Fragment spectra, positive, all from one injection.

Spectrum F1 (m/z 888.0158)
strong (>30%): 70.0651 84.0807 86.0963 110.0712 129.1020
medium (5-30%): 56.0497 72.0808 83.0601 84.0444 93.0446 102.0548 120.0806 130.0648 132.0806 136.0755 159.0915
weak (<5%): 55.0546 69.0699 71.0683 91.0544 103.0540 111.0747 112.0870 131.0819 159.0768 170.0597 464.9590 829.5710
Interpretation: Low-mass fragments fit 159.0915 C10H11N2+, 132.0806 C9H10N+, 130.0648 C9H8N+, 110.0712 C5H8N3+, 102.0548 C4H8NO2+, 93.0446 C5H5N2+, 86.0963 C5H12N+, 84.0807 C5H10N+, 84.0444 C4H6NO+, 83.0601 C4H7N2+, 72.0808 C4H10N+, 70.0651 C4H8N+, 56.0497 C3H6N+. Commonly read as 110.0712 (histidine immonium), 86.0963 (leucine or isoleucine immonium), 84.0807 (lysine or pipecolate immonium), though other structures fit. Formula: undetermined. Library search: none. Retention time: 451 s.

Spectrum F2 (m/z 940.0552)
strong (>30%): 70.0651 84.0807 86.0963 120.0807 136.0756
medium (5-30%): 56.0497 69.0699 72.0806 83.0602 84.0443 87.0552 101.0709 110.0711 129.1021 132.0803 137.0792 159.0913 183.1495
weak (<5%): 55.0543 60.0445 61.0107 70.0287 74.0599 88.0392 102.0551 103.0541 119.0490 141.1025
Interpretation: Low-mass fragments fit 159.0913 C10H11N2+, 132.0803 C9H10N+, 110.0711 C5H8N3+, 101.0709 C4H9N2O+, 87.0552 C3H7N2O+, 86.0963 C5H12N+, 84.0807 C5H10N+, 84.0443 C4H6NO+, 83.0602 C4H7N2+, 72.0806 C4H10N+, 70.0651 C4H8N+, 69.0699 C5H9+, 56.0497 C3H6N+. Commonly read as 110.0711 (histidine immonium), 86.0963 (leucine or isoleucine immonium), 84.0807 (lysine or pipecolate immonium), though other structures fit. Formula: undetermined. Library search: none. Retention time: 453 s.

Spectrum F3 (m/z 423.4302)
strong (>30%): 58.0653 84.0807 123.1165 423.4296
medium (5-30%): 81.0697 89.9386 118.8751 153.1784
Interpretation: Likely N-(2,2,6,6-tetramethylpiperidin-4-yl)octadecanamide, CCCCCCCCCCCCCCCCCC(=O)NC1CC(C)(C)NC(C)(C)C1 or a close isomer (C27H54N2O, [M+H]+). Class: Fatty Acyls. Retention time: 453 s.
Candidates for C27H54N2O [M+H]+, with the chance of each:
- N-(2,2,6,6-tetramethylpiperidin-4-yl)octadecanamide, CCCCCCCCCCCCCCCCCC(=O)NC1CC(C)(C)NC(C)(C)C1 77%
- none of these 23%
Assigned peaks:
- 423.4296 C27H55N2O+ (precursor)
- 123.1165 C9H15+
- 84.0807 C5H10N+
- 81.0697 C6H9+
- 58.0653 C3H8N+

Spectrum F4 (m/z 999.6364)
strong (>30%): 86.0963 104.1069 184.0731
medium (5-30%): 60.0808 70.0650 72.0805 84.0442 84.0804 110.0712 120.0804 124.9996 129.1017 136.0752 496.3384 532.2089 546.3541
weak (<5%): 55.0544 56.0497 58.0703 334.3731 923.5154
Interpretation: Low-mass fragments fit 110.0712 C5H8N3+, 104.1069 C5H14NO+, 86.0963 C5H12N+, 84.0804 C5H10N+, 84.0442 C4H6NO+, 72.0805 C4H10N+, 70.0650 C4H8N+, 60.0808 C3H10N+. Commonly read as 104.1069 (choline), 70.0650 (proline immonium), though other structures fit. Formula: undetermined. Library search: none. Retention time: 455 s.

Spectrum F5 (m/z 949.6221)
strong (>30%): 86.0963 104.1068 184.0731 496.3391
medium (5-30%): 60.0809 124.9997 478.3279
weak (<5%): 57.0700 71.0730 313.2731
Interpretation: Low-mass fragments fit 104.1068 C5H14NO+, 86.0963 C5H12N+, 60.0809 C3H10N+. Commonly read as 104.1068 (choline), though other structures fit. Formula: undetermined. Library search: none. Retention time: 455 s.

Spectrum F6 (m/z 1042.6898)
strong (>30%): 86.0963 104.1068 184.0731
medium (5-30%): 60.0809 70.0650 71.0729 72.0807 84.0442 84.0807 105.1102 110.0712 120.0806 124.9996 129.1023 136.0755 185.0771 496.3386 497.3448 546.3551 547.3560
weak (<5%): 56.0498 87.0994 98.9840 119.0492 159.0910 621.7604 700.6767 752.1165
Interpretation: Low-mass fragments fit 110.0712 C5H8N3+, 104.1068 C5H14NO+, 86.0963 C5H12N+, 84.0807 C5H10N+, 84.0442 C4H6NO+, 72.0807 C4H10N+, 70.0650 C4H8N+, 60.0809 C3H10N+. Commonly read as 104.1068 (choline), 70.0650 (proline immonium), though other structures fit. Formula: undetermined. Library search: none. Retention time: 456 s.

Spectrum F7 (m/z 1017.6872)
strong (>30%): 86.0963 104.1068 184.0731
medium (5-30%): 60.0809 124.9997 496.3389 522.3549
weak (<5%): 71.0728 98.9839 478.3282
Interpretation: Tentative composition C48H104N2NaO14P2+. This ion alone may not settle the call. Retention time: 456 s.
Assigned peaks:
- 104.1068 C5H14NO+
- 86.0963 C5H12N+
- 60.0809 C3H10N+

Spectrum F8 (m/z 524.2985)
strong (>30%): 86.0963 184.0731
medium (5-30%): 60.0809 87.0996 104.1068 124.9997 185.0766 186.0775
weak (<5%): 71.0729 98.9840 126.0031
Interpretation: A weak lead: PC 16:1;O, C24H46NO9P, [M+H]+. Retention time: 456 s.
Assigned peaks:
- 184.0731 C5H15NO4P+
- 124.9997 C2H6O4P+
- 104.1068 C5H14NO+
- 86.0963 C5H12N+
- 60.0809 C3H10N+

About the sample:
Source: Mus musculus
MS platform: Q Exactive
Extract: 70% methanol
Genotype: wild type
Material: liver
Project: BAAT knockout mouse metabolome
